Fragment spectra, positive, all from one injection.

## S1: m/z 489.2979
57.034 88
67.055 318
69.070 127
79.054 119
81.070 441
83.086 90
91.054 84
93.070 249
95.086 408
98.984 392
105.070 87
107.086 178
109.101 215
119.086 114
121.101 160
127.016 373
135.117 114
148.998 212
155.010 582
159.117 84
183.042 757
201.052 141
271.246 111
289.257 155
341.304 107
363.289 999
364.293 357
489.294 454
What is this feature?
Ion C25H46O7P+, likely [M+H]+ of C25H45O7P; structure open. Likely class: Glycerophospholipids. RT 6.0 min.
Structure candidates for C25H45O7P [M+H]+, most likely first: CCC=CCC=CCC=CCCCCCCCCCC(=O)OCC(O)COP(=O)(O)OCC (in silico): 16% | not listed: 84%
Fragment ions: 489.294 C25H46O7P+ (precursor) | 363.289 C23H39O3+ | 341.304 C21H41O3+ | 201.052 C5H14O6P+ | 183.042 C5H12O5P+ | 159.117 C12H15+ | 155.010 C3H8O5P+ | 135.117 C10H15+ | 127.016 C2H8O4P+ | 121.101 C9H13+ | 119.086 C9H11+ | 109.101 C8H13+ | 107.086 C8H11+ | 105.070 C8H9+ | 98.984 H4O4P+ | 95.086 C7H11+ | 93.070 C7H9+ | 91.054 C7H7+ | 83.086 C6H11+ | 81.070 C6H9+ | 79.054 C6H7+ | 69.070 C5H9+ | 67.055 C5H7+ | 57.034 C3H5O+

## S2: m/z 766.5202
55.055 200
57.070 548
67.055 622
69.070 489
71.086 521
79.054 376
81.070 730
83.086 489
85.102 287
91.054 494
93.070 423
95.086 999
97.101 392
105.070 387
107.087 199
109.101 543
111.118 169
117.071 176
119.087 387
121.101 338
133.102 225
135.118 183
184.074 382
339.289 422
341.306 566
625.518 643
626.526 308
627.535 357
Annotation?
Fragments with one fitting formula: 133.102 C10H13+, 121.101 C9H13+, 109.101 C8H13+, 107.087 C8H11+, 105.070 C8H9+, 97.101 C7H13+, 95.086 C7H11+, 93.070 C7H9+, 91.054 C7H7+, 85.102 C6H13+, 83.086 C6H11+, 81.070 C6H9+, 79.054 C6H7+, 71.086 C5H11+, 69.070 C5H9+, 67.055 C5H7+, 57.070 C4H9+, 55.055 C4H7+. RT 6.1 min.

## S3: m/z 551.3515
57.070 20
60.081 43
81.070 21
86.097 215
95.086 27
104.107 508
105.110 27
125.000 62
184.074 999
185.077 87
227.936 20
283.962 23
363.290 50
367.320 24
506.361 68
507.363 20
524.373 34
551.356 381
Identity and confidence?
Fragments with one fitting formula: 104.107 C5H14NO+, 86.097 C5H12N+. RT 5.5 min.

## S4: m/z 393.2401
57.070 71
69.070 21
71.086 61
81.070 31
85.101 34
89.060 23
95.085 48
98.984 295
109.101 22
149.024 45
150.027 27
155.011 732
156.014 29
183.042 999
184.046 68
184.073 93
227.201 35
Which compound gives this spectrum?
Tentative composition C19H38O6P+. RT 5.4 min.
Structure candidates for C19H37O6P [M+H]+, most likely first: CPA(16:0/0:0), CCCCCCCCCCCCCCCC(=O)OCC1COP(=O)(O)O1: 10% | not listed: 90%
Fragment ions: 183.042 C5H12O5P+ | 155.011 C3H8O5P+ | 149.024 C8H5O3+ | 98.984 H4O4P+ | 95.085 C7H11+ | 71.086 C5H11+ | 57.070 C4H9+

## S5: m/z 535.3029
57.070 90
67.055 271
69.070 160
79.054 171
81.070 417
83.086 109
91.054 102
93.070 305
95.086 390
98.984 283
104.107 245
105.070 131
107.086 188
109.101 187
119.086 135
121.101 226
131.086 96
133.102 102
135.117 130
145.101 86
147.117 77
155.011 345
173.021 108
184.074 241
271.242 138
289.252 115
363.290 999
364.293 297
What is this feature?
Fragments with one fitting formula: 147.117 C11H15+, 145.101 C11H13+, 135.117 C10H15+, 133.102 C10H13+, 131.086 C10H11+, 121.101 C9H13+, 119.086 C9H11+, 109.101 C8H13+, 107.086 C8H11+, 105.070 C8H9+, 104.107 C5H14NO+, 95.086 C7H11+, 93.070 C7H9+, 91.054 C7H7+, 83.086 C6H11+, 81.070 C6H9+, 79.054 C6H7+, 69.070 C5H9+, 67.055 C5H7+, 57.070 C4H9+. RT 5.4 min.

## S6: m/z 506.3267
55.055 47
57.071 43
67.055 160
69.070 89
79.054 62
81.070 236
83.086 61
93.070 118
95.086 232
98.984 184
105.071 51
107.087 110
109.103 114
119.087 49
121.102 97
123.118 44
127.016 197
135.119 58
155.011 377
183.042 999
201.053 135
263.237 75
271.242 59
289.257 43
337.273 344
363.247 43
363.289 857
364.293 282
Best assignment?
Tentative formulas, best first: C25H49NO7P+, score 0.09. Fragments with one fitting formula: 121.102 C9H13+, 95.086 C7H11+, 93.070 C7H9+, 83.086 C6H11+, 81.070 C6H9+, 79.054 C6H7+, 69.070 C5H9+, 67.055 C5H7+. RT 6.0 min.

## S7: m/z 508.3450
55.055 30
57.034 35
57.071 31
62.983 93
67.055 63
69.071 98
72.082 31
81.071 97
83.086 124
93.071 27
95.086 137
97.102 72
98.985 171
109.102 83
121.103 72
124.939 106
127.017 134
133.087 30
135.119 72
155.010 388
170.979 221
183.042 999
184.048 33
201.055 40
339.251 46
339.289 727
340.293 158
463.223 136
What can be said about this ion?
Fragments with one fitting formula: 109.102 C8H13+, 97.102 C7H13+, 95.086 C7H11+, 83.086 C6H11+, 81.071 C6H9+, 69.071 C5H9+, 67.055 C5H7+. RT 6.9 min.

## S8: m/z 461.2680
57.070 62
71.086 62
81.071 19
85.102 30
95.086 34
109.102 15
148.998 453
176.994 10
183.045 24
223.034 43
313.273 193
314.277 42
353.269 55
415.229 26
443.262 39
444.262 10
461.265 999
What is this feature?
[M+Na]+ of C21H43O7P; a weak lead is CCCCCCCCCCCCCCCC(=O)OCC(O)COP(=O)(O)OCC or something close to it. Likely class: Glycerophospholipids. RT 6.6 min.
Structure candidates for C21H43O7P [M+Na]+, most likely first: CCCCCCCCCCCCCCCC(=O)OCC(O)COP(=O)(O)OCC: 53% | CCCCCCCCCCCCCCCC(=O)OCC(O)COP(=O)(OC)OC: 24% | not listed: 23%
Fragment ions: 461.265 C21H43NaO7P+ (precursor) | 313.273 C19H37O3+ | 223.034 C5H13NaO6P+ | 148.998 C2H7NaO4P+ | 95.086 C7H11+ | 85.102 C6H13+ | 81.071 C6H9+ | 71.086 C5H11+ | 57.070 C4H9+

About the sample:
Organism or sample type: Mus musculus
MS platform: Q-Exactive
Preparation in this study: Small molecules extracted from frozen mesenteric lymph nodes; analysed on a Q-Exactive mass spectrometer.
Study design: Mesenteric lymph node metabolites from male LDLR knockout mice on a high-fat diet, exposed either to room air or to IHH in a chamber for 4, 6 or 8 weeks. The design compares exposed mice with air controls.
This injection: material: mesenteric lymph node; time: 6 weeks; genotype: LDLR knockout; medium: high-fat diet; latitude and longitude as deposited: 32.84 N, 117.26 W; treatment: room air control
Data set: Mouse Mesenteric Lymph Node Metabolites
